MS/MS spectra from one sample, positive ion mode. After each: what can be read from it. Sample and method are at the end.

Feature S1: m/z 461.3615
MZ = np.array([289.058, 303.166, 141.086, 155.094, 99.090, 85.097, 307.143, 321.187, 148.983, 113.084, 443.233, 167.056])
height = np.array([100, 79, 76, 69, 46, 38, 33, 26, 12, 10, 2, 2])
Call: Ion formula C29H49O4+; adduct and structure open. This scan alone may not settle the call. Some main peaks are unassigned, so the spectrum may be mixed. Elutes at 16.4 min.

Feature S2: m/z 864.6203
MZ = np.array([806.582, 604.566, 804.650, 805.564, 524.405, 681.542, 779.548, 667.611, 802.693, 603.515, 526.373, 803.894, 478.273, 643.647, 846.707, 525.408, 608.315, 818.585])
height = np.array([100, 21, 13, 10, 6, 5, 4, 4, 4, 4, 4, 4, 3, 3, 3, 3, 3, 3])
assignment = ["C43H84NO10S+ (C3H6O lost)", "C39H74NO3+", "", "", "", "C44H73O5+", "C45H79O8S+ (CH11NO3 lost)", "", "", "", "", "", "", "", "", "", "", ""]
Call: Tentative composition C46H90NO11S+. This scan alone may not settle the call. (p = 0.74). Elutes at 17.1 min.

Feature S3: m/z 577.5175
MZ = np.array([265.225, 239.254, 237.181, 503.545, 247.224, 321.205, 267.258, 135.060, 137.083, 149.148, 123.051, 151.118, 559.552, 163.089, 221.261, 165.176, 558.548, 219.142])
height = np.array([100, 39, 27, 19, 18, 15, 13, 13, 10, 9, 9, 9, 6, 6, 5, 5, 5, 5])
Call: Ion formula C37H69O4+; adduct and structure open. This scan alone may not settle the call. Some main peaks are unassigned, so the spectrum may be mixed. Elutes at 16.6 min.

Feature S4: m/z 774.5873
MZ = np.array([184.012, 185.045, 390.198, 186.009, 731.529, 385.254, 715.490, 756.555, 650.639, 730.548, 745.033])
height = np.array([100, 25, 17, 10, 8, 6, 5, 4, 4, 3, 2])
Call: Tentative composition C46H80NO8+. This scan alone may not settle the call. Some main peaks are unassigned, so the spectrum may be mixed. Elutes at 19.8 min.

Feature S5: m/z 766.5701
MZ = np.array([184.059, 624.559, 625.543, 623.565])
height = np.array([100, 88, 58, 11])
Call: Tentative composition C44H81NO7P+. This scan alone may not settle the call. (p = 0.75). Elutes at 18.6 min.

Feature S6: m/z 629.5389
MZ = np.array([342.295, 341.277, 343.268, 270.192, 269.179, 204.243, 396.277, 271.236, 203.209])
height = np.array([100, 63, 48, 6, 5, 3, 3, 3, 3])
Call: Tentative composition C41H71O4+. What was isolated is the M+2 isotope of that ion. Elutes at 17.0 min.

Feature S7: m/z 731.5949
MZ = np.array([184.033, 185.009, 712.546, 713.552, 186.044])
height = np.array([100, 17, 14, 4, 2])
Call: Tentative composition C41H82N2O6P+. What was isolated is the M+2 isotope of that ion. Elutes at 18.4 min.

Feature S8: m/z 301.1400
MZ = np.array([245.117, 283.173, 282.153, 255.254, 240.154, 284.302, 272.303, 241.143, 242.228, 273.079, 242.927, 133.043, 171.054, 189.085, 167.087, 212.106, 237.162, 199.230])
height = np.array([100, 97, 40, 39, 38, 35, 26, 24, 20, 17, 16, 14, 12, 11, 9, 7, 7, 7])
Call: Tentative composition C16H22NaO4+. Elutes at 17.8 min.

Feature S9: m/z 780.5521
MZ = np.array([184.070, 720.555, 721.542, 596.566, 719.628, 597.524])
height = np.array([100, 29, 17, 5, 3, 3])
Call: Tentative composition C44H79NO8P+. Elutes at 17.4 min.

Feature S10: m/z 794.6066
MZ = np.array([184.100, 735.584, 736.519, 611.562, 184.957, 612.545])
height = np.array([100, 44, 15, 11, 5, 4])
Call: Ion formula C46H85NO7P+; adduct and structure open. This scan alone may not settle the call. Elutes at 19.8 min.

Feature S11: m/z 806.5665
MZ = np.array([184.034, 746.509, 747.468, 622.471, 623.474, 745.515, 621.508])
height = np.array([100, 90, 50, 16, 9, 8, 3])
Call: Tentative composition C46H81NO8P+. Elutes at 17.6 min.

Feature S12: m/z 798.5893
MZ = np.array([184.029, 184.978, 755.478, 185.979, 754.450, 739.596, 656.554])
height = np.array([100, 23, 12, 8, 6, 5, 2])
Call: Tentative composition C45H83NO8P+. What was isolated is the M+2 isotope of that ion. Elutes at 19.6 min.

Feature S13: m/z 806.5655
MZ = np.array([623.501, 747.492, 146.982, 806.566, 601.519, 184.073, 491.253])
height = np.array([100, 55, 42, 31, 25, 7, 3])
assignment = ["", "C41H73NaO8P+ (C3H9N lost)", "C2H5NaO4P+", "precursor", "", "", ""]
Call: Probably PC 36:3, C44H82NO8P, as [M+Na]+. (p = 0.84). Elutes at 19.2 min.

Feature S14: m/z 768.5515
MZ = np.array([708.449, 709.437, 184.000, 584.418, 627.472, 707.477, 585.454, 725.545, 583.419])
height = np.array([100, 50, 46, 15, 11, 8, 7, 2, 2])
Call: Tentative composition C43H79NO8P+. This scan alone may not settle the call. Some main peaks are unassigned, so the spectrum may be mixed. Elutes at 17.6 min.

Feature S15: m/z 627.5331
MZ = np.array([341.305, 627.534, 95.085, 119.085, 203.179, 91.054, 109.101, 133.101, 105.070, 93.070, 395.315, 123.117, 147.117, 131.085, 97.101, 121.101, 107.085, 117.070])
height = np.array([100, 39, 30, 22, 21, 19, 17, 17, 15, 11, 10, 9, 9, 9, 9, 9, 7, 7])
assignment = ["C21H41O3+", "precursor", "C7H11+", "C9H11+", "C15H23+", "C7H7+", "C8H13+", "C10H13+", "C8H9+", "C7H9+", "C24H43O4+", "C9H15+", "C11H15+", "C10H11+", "C7H13+", "C9H13+", "C8H11+", "C9H9+"]
Call: Tentative composition C41H71O4+. Elutes at 16.6 min.

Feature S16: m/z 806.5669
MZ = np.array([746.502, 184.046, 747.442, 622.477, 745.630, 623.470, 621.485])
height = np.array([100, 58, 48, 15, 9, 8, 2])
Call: Tentative composition C46H81NO8P+. This scan alone may not settle the call. Some main peaks are unassigned, so the spectrum may be mixed. Elutes at 18.4 min.

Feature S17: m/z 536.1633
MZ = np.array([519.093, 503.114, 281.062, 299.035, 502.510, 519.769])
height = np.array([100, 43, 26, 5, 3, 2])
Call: Likely siloxane background ion. This scan alone may not settle the call. (p = 0.93). Elutes at 18.5 min.

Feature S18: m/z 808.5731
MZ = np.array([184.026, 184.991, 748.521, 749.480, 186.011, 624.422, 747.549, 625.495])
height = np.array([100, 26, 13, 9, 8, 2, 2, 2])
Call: Tentative composition C46H81NO8P+. What was isolated is the M+2 isotope of that ion. Elutes at 17.3 min.

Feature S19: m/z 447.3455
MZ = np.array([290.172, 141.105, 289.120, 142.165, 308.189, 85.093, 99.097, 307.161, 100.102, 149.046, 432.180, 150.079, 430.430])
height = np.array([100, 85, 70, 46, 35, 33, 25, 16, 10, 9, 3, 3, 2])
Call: Tentative composition C28H47O4+. This scan alone may not settle the call. Some main peaks are unassigned, so the spectrum may be mixed. Elutes at 16.7 min.

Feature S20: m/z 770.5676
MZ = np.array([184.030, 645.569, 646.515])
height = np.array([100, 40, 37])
assignment = ["", "", "C36H73NO6P+"]
Call: Tentative composition C43H81NO8P+. Elutes at 17.9 min.

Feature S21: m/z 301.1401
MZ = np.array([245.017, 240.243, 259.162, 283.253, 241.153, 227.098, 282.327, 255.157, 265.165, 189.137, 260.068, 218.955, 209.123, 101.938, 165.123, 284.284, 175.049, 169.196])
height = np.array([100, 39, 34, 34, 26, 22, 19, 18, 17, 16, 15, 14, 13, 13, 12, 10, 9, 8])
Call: Neutral losses: HCl to 265.165. By mass alone: 165.123 C6H17N2O3+. Elutes at 16.4 min.

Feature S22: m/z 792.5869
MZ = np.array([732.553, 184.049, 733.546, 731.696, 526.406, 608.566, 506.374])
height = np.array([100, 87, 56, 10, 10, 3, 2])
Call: Tentative composition C46H83NO7P+. This scan alone may not settle the call. Elutes at 19.7 min.

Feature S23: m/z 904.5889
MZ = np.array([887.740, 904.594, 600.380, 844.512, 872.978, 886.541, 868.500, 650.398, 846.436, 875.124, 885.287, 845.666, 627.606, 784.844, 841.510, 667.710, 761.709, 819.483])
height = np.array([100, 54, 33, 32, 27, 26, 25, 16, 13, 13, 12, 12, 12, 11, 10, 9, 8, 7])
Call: Tentative composition C47H87NO13P+. Some main peaks are unassigned, so the spectrum may be mixed. Elutes at 16.8 min.

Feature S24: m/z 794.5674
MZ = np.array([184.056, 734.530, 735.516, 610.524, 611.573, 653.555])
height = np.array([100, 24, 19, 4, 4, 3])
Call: Tentative composition C45H81NO8P+. This scan alone may not settle the call. Some main peaks are unassigned, so the spectrum may be mixed. Elutes at 17.9 min.

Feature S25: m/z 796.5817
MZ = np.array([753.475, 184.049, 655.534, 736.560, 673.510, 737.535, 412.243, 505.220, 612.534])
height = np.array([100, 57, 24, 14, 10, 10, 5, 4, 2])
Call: Tentative composition C45H83NO8P+. This scan alone may not settle the call. Some main peaks are unassigned, so the spectrum may be mixed. Elutes at 19.6 min.

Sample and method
Organism or sample type: Homo sapiens
Sample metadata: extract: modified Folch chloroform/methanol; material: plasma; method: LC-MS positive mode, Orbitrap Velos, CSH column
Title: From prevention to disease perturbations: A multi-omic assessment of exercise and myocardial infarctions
